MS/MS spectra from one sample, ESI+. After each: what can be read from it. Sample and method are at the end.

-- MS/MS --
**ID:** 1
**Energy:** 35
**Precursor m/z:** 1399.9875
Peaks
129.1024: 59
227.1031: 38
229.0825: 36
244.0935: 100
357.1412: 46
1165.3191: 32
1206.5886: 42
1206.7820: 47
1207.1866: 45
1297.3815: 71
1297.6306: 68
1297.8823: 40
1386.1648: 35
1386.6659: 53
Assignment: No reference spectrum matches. Formula: undetermined. Small ions: 129.1024 C6H13N2O+. The spectrum may be mixed. tR 6.1 min.

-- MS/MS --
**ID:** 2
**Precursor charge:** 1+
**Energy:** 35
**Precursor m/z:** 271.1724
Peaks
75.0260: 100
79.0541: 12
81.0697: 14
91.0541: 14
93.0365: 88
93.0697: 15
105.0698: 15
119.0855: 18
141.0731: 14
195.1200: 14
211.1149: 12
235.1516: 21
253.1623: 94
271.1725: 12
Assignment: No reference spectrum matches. Ranked ion formulas (unconfirmed): C15H27O2S+ (score 0.90, explains 100%). Precursor loses H2O to 253.1623, 2 H2O to 235.1516. Small ions: 93.0697 C7H9+, 81.0697 C6H9+, 79.0541 C6H7+. tR 6.3 min.

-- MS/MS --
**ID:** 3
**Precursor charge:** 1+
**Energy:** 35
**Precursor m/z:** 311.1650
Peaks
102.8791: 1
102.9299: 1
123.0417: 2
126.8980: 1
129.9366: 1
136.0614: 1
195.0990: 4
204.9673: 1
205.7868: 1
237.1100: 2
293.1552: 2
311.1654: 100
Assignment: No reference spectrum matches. Formula: undetermined. Precursor loses H2O to 293.1552. Small ions: 136.0614 C5H6N5+. tR 6.4 min.

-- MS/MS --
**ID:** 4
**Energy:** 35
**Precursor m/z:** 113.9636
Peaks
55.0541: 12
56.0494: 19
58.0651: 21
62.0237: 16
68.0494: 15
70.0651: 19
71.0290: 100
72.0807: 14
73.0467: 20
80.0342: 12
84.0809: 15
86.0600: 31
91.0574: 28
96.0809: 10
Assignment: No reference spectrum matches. Formula: undetermined. The spectrum may be mixed. tR 6.4 min.

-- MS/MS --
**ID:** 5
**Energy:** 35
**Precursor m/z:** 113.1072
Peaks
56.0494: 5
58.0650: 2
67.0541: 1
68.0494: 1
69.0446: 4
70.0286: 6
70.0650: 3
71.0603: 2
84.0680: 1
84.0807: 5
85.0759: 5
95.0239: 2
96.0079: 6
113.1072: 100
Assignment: Ion formula C6H13N2+; adduct and structure open. (p = 1.00) The spectrum may be mixed. tR 6.4 min.

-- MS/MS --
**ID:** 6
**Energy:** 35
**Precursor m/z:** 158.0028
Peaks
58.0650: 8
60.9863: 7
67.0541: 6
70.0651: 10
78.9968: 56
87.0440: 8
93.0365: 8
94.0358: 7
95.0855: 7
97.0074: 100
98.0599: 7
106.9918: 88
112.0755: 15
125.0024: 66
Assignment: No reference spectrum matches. Formula: undetermined. tR 6.4 min.

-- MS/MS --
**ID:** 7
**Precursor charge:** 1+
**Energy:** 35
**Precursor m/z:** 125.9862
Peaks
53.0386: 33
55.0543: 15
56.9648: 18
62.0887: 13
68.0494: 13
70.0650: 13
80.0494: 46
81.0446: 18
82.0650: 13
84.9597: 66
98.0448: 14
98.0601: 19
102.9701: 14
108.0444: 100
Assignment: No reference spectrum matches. Formula: undetermined. tR 6.6 min.

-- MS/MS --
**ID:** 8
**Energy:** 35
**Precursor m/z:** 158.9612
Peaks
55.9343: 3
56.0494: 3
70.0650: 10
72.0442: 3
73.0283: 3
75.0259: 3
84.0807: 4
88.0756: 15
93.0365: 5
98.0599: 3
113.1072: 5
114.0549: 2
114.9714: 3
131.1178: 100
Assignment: Likely iron adduct ion: FeC3H5NO3+. (p = 0.97) The spectrum may be mixed. tR 6.6 min.

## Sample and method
Organism or sample type: Homo sapiens
Instrument: Thermo Orbitrap Fusion Lumos Tribrid
Study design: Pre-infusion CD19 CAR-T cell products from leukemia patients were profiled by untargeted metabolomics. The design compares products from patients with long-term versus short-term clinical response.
Material: pre-infusion CD19 CAR-T cells
Clinical group: leukemia
Method: reversed-phase positive mode
Sample: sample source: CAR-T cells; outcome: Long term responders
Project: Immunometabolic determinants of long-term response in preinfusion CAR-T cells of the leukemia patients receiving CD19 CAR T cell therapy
